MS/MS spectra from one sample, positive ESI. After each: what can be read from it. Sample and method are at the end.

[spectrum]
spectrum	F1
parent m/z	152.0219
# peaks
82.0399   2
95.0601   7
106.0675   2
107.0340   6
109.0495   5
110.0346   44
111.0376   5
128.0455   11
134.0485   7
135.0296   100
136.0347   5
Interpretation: No annotation. Retention 0.3 min.

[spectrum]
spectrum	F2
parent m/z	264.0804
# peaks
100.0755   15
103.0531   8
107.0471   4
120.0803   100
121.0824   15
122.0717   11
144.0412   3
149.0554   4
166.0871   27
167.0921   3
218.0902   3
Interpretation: Ion formula probably C12H14N3O2S+. Another ion of the same compound would help confirm this. Retention 0.6 min.
Annotated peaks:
122.0717: C6H8N3+ (loss of C6H6O2S)
120.0803: C8H10N+ (loss of C4H4N2O2S)
103.0531: C8H7+ (loss of C4H7N3O2S)
100.0755: C5H10NO+ (loss of C7H4N2OS)

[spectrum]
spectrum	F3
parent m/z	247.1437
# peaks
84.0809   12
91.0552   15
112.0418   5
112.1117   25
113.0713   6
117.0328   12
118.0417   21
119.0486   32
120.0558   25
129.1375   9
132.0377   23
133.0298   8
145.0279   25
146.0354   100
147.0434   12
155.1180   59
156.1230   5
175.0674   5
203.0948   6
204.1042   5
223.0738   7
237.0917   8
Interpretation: Formula candidates: C14H19N2O2+ 0.62. Assuming C14H19N2O2+: fragment formulas: 155.1180 C8H15N2O+, 147.0434 C9H7O2+, 145.0279 C9H5O2+, 119.0486 C8H7O+, 117.0328 C8H5O+, 113.0713 C5H9N2O+, 112.1117 C7H14N+, 84.0809 C5H10N+. Retention 3.5 min.

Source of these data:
Source given for the study: food metagenome
Acquired on: maXis
Preparation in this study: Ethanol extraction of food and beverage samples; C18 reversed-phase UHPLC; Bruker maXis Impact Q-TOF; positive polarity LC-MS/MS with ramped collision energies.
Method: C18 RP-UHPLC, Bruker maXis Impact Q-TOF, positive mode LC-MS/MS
Material: food and beverage
Extract: ethanol
Title: Global Foodomics dataset 3500
